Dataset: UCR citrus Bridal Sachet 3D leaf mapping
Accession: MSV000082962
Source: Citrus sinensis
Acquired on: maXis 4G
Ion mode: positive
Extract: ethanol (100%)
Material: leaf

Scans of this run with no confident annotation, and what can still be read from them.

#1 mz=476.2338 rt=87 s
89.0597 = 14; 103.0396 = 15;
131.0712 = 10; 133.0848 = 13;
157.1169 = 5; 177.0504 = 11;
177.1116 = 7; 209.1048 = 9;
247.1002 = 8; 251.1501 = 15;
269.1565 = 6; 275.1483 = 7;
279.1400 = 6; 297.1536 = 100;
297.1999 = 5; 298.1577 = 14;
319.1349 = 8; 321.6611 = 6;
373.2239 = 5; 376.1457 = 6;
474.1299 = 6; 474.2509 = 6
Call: Tentative composition C18H38NO13+. Confidence 0.71.
Peak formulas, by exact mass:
m/z 89.0597 C4H9O2+
m/z 103.0396 C4H7O3+
m/z 131.0712 C6H11O3+
m/z 133.0848 C6H13O3+
m/z 177.1116 C8H17O4+
m/z 269.1565 C11H25O7+
m/z 297.1536 C12H25O8+
m/z 376.1457 C12H26NO12+
Possible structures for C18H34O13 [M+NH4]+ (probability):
O=C(O)COCCOCCOCCOCCOCCOC1OC(CO)C(O)C(O)C1O (in silico) 0.12
not listed 0.88

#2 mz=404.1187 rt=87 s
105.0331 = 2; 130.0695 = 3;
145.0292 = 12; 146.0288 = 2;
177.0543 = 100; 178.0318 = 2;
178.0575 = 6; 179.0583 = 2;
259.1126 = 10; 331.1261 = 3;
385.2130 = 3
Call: [M+NH4]+ of C16H18O11, probably O-Feruloylgalactaric acid, COc1cc(C=CC(=O)OC(C(=O)O)C(O)C(O)C(O)C(=O)O)ccc1O. Confidence 0.78.
Peak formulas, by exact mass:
m/z 145.0292 C9H5O2+
m/z 177.0543 C10H9O3+ feruloyl acylium
Possible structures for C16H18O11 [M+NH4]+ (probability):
O-Feruloylgalactaric acid, COc1cc(C=CC(=O)OC(C(=O)O)C(O)C(O)C(O)C(=O)O)ccc1O 0.78
not listed 0.22

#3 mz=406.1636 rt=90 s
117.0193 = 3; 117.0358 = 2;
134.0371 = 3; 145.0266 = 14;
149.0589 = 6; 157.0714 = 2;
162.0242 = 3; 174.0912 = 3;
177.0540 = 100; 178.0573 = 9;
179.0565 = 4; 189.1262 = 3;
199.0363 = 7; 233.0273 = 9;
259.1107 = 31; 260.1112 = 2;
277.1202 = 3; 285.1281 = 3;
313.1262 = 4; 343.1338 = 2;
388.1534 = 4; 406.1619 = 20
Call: The ion is C24H24NO5+. A better scan would help confirm this. Confidence 0.91.
Peak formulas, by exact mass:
m/z 145.0266 C9H5O2+
m/z 149.0589 C9H9O2+
m/z 177.0540 C10H9O3+
m/z 199.0363 C12H7O3+
m/z 259.1107 C19H15O+
m/z 406.1619 precursor

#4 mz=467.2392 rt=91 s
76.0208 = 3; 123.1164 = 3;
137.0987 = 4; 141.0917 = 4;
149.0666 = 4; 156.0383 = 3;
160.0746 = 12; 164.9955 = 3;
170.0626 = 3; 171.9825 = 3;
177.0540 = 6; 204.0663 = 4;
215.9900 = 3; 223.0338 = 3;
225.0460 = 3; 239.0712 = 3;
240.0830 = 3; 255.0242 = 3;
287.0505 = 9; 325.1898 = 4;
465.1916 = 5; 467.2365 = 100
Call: Low-mass fragments fit 141.0917 C8H13O2+, 123.1164 C9H15+.

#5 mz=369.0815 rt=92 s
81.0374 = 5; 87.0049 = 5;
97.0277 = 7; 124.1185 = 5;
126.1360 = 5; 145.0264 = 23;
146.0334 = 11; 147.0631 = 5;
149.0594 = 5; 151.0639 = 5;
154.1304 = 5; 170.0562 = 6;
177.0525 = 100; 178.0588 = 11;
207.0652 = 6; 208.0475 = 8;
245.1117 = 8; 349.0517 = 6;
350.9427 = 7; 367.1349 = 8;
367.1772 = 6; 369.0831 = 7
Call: Tentative composition C16H17O10+. A better scan would help confirm this. Confidence 0.78.
Peak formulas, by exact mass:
m/z 97.0277 C5H5O2+
m/z 145.0264 C9H5O2+
m/z 147.0631 C6H11O4+
m/z 149.0594 C9H9O2+
m/z 177.0525 C10H9O3+
m/z 207.0652 C11H11O4+
m/z 369.0831 precursor

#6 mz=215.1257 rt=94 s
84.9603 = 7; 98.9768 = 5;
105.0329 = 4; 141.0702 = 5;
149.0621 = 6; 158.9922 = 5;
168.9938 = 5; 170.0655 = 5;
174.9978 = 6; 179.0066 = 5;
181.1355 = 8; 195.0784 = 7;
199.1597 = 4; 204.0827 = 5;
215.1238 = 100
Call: The ion is C9H20NaO4+. Another ion of the same compound would help confirm this.

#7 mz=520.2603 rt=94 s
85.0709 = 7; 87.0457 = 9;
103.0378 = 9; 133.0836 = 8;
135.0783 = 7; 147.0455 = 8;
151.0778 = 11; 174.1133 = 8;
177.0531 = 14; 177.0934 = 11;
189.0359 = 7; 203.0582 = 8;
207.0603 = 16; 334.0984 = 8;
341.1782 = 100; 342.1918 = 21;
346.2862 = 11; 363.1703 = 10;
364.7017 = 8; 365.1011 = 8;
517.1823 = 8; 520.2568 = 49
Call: Tentative composition C20H42NO14+. A better scan would help confirm this. Confidence 0.73.
Peak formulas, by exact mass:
m/z 103.0378 C4H7O3+
m/z 174.1133 C8H16NO3+
m/z 177.0531 C10H9O3+
m/z 334.0984 C9H20NO12+
m/z 341.1782 C14H29O9+
m/z 342.1918 C17H28NO6+
m/z 520.2568 precursor

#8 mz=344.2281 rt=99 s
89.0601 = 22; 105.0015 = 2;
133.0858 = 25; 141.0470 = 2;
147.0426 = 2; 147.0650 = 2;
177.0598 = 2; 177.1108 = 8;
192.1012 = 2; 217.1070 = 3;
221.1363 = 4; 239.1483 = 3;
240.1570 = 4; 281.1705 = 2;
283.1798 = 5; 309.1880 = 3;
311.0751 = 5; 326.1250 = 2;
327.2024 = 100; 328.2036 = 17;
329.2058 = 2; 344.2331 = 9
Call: [M+NH4]+ of C14H30O8, probably heptaethylene glycol, OCCOCCOCCOCCOCCOCCOCCO. Likely class: Organooxygen compounds. Confidence 0.84.
Peak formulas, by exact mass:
m/z 89.0601 C4H9O2+ (piece *CCOCCO)
m/z 133.0858 C6H13O3+ (piece *CCOCCOCCO)
m/z 177.1108 C8H17O4+ (piece *CCOCCOCCOCCO)
m/z 327.2024 C14H31O8+
Possible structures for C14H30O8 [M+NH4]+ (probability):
heptaethylene glycol, OCCOCCOCCOCCOCCOCCOCCO 0.84
not listed 0.16

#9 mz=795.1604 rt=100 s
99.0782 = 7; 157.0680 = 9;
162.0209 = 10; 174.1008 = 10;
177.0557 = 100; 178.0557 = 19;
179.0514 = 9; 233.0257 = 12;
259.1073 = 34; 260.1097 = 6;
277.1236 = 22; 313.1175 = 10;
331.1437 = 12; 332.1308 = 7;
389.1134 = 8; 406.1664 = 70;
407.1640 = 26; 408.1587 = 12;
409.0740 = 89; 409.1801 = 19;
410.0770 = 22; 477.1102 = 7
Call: [2M+Na]+ of C16H18O11, probably O-Feruloylgalactaric acid, COc1cc(C=CC(=O)OC(C(=O)O)C(O)C(O)C(O)C(=O)O)ccc1O. Likely class: Organooxygen compounds. Another ion of the same compound would help confirm this. Confidence 0.79.
Peak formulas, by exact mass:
m/z 177.0557 C10H9O3+ feruloyl acylium
m/z 233.0257 C6H10NaO8+
m/z 259.1073 C17H16NaO+
m/z 313.1175 C20H18NaO2+

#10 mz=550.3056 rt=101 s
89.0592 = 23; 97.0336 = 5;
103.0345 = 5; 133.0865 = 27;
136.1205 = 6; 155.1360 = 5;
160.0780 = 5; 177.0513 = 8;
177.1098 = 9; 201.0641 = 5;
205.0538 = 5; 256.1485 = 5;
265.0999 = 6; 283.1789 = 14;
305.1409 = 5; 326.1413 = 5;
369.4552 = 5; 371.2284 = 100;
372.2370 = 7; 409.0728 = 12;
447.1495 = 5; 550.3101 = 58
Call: Ion C22H48NO14+, likely [M+NH4]+ of C22H44O14; structure open. Likely class: Organooxygen compounds. A better scan would help confirm this. Confidence 0.88.
Peak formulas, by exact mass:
m/z 89.0592 C4H9O2+
m/z 133.0865 C6H13O3+
m/z 177.1098 C8H17O4+
m/z 265.0999 C21H13+
m/z 371.2284 C16H35O9+
m/z 372.2370 C19H34NO6+
m/z 550.3101 precursor
Possible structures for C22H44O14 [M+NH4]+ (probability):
OCCOCCOCCOCCOCCOCCOCCOCCOC1OC(CO)C(O)C(O)C1O (in silico) 0.16
not listed 0.84

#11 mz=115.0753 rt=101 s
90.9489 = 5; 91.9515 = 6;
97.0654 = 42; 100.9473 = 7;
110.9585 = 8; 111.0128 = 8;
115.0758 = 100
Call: Ion C6H11O2+, likely [M+H]+ of C6H10O2; structure open. Confidence 0.89.
Peak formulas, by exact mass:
m/z 97.0654 C6H9O+
m/z 115.0758 precursor
Possible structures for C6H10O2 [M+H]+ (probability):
Caprolactone, O=C1CCCCCO1 0.30
5-Hexanolide, CC1CCCC(=O)O1 0.04
Hexane-2,5-dione, CC(=O)CCC(C)=O 0.04
Gamma-Caprolactone, CCC1CCC(=O)O1 0.03
not listed 0.59

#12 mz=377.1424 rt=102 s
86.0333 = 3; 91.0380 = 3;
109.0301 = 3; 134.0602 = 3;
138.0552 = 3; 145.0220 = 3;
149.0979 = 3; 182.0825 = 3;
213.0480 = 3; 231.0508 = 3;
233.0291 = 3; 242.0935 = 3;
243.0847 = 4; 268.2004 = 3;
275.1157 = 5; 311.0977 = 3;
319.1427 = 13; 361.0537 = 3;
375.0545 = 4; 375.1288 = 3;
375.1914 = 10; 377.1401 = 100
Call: Low-mass fragments fit 91.0380 C3H7O3+.

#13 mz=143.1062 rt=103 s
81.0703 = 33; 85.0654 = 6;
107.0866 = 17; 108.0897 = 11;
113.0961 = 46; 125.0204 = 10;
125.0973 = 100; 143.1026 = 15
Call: The ion is C8H15O2+. A better scan would help confirm this.

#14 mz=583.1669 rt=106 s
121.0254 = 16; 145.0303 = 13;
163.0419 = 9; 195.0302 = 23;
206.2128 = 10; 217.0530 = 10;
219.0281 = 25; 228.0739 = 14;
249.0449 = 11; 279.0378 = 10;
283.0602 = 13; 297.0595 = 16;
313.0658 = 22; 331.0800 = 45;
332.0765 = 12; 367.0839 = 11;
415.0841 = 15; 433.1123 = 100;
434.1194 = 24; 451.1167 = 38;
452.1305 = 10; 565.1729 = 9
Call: Tentative composition C26H31O15+. Confidence 0.83.
Peak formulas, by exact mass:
m/z 217.0530 C5H13O9+
m/z 219.0281 C11H7O5+
m/z 249.0449 C5H13O11+
m/z 283.0602 C16H11O5+
m/z 297.0595 C13H13O8+
m/z 331.0800 C17H15O7+
m/z 367.0839 C13H19O12+
m/z 415.0841 C17H19O12+
m/z 433.1123 C21H21O10+

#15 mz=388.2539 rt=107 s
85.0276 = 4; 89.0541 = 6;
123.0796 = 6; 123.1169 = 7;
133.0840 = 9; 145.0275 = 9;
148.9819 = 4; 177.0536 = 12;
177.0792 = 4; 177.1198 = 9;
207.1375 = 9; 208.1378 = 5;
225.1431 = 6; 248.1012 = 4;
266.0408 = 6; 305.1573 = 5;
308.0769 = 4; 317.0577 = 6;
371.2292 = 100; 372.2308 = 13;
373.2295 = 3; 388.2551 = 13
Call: [M+NH4]+ of C16H34O9, probably Octaethylene glycol, OCCOCCOCCOCCOCCOCCOCCOCCO. Likely class: Organooxygen compounds. A better scan would help confirm this. Confidence 0.85.
Peak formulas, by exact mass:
m/z 123.0796 C8H11O+
m/z 123.1169 C9H15+
m/z 133.0840 C6H13O3+ (piece *CCOCCOCCO)
m/z 145.0275 C9H5O2+
m/z 177.0536 C10H9O3+
m/z 207.1375 C13H19O2+
m/z 371.2292 C16H35O9+
m/z 388.2551 precursor
Possible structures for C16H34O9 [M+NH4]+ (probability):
Octaethylene glycol, OCCOCCOCCOCCOCCOCCOCCOCCO 0.85
not listed 0.15

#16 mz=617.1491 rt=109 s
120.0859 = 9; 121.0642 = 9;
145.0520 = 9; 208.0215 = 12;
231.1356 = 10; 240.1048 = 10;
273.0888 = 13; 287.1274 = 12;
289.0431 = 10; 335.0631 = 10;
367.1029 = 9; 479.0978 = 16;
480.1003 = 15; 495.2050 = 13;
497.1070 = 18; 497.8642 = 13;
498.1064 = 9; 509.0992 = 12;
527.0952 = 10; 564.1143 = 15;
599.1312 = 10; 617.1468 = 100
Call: [M+Na]+ of C27H30O15; a weak lead is Vicenin 2, O=c1cc(-c2ccc(O)cc2)oc2c(C3OC(CO)C(O)C(O)C3O)c(O)c(C3OC(CO)C(O)C(O)C3O)c(O)c12 or something close to it. A better scan would help confirm this. Confidence 0.52.
Peak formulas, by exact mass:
m/z 121.0642 C8H9O+
m/z 287.1274 C17H19O4+
m/z 367.1029 C17H19O9+
m/z 509.0992 C24H22NaO11+
m/z 599.1312 C27H28NaO14+
m/z 617.1468 precursor
Possible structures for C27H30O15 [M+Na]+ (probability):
Vicenin 2, O=c1cc(-c2ccc(O)cc2)oc2c(C3OC(CO)C(O)C(O)C3O)c(O)c(C3OC(CO)C(O)C(O)C3O)c(O)c12 0.25
O=c1c(-c2ccc(O)cc2)coc2c(C3OC(CO)C(O)C(O)C3O)c(O)c(C3OC(CO)C(O)C(O)C3O)c(O)c12 0.07
not listed 0.68

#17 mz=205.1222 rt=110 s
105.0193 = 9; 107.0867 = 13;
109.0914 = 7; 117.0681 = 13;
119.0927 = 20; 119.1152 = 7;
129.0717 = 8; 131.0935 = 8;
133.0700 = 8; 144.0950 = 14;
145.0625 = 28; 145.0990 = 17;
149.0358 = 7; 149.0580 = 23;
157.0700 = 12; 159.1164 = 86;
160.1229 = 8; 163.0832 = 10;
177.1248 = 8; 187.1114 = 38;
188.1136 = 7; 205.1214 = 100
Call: Ion C13H17O2+, likely [M+H]+ of C13H16O2; structure open. Confidence 0.76.
Peak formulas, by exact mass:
m/z 107.0867 C8H11+
m/z 117.0681 C9H9+
m/z 149.0580 C9H9O2+
m/z 159.1164 C12H15+
m/z 187.1114 C13H15O+
m/z 205.1214 precursor
Possible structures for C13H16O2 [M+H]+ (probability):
3-pentyl-3H-2-benzofuran-1-one, CCCCCC1OC(=O)c2ccccc21 0.14
1-butyl-1,4-dihydroisochromen-3-one, CCCCC1OC(=O)Cc2ccccc21 0.05
not listed 0.81

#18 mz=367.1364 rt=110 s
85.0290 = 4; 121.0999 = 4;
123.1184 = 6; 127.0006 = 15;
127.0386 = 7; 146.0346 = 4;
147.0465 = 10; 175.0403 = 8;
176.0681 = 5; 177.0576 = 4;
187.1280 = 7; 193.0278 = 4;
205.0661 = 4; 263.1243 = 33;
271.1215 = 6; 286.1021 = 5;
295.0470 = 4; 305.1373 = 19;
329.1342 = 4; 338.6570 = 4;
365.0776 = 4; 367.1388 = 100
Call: Tentative composition C16H24NaO8+. A better scan would help confirm this. Confidence 0.73.
Peak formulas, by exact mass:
m/z 85.0290 C4H5O2+
m/z 121.0999 C9H13+
m/z 127.0386 C6H7O3+
m/z 205.0661 C6H14NaO6+
m/z 305.1373 C15H22NaO5+
m/z 367.1388 precursor

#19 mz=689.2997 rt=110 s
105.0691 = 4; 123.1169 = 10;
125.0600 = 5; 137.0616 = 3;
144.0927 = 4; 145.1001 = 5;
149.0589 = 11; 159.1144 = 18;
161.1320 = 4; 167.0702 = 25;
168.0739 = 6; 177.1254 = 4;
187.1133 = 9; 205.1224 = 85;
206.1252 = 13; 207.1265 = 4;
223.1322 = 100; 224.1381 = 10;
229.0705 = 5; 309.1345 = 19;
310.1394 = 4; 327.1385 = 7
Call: Tentative composition C32H49O16+. Confidence 0.62.
Peak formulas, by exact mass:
m/z 105.0691 C8H9+
m/z 123.1169 C9H15+
m/z 125.0600 C7H9O2+
m/z 145.1001 C11H13+
m/z 149.0589 C9H9O2+
m/z 161.1320 C12H17+
m/z 167.0702 C9H11O3+
m/z 177.1254 C12H17O+
m/z 205.1224 C13H17O2+
m/z 223.1322 C13H19O3+
m/z 229.0705 C10H13O6+
m/z 309.1345 C16H21O6+
m/z 327.1385 C23H19O2+

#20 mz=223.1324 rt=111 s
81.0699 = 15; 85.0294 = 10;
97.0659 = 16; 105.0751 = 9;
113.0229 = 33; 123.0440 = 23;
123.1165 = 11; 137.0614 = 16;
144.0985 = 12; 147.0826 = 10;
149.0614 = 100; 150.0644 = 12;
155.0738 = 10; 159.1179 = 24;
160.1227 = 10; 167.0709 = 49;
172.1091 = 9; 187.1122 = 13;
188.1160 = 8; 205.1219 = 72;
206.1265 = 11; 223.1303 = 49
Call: The ion is C13H19O3+. Confidence 1.00.
Peak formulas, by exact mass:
m/z 81.0699 C6H9+
m/z 85.0294 C4H5O2+
m/z 97.0659 C6H9O+
m/z 113.0229 C5H5O3+
m/z 123.0440 C7H7O2+
m/z 123.1165 C9H15+
m/z 167.0709 C9H11O3+
m/z 187.1122 C13H15O+
m/z 205.1219 C13H17O2+
m/z 223.1303 precursor

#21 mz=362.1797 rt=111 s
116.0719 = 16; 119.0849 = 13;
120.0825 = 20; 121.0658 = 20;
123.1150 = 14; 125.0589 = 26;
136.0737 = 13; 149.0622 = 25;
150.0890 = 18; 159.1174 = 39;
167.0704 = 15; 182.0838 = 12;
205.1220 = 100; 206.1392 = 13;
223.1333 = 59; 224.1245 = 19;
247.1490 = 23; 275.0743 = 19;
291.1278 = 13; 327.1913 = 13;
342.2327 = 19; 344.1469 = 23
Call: Ion C16H28NO8+, likely [M+NH4]+ of C16H24O8; structure open. A better scan would help confirm this. Confidence 0.81.
Peak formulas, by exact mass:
m/z 119.0849 C9H11+
m/z 121.0658 C8H9O+
m/z 123.1150 C9H15+
m/z 125.0589 C7H9O2+
m/z 159.1174 C12H15+
m/z 167.0704 C9H11O3+
m/z 205.1220 C13H17O2+
m/z 206.1392 C9H20NO4+
m/z 223.1333 C13H19O3+
m/z 275.0743 C11H15O8+

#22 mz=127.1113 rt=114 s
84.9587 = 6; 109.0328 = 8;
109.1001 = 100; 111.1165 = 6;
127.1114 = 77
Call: The ion is C8H15O+. A better scan would help confirm this. Confidence 0.97.
Peak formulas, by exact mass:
m/z 109.1001 C8H13+
m/z 127.1114 precursor
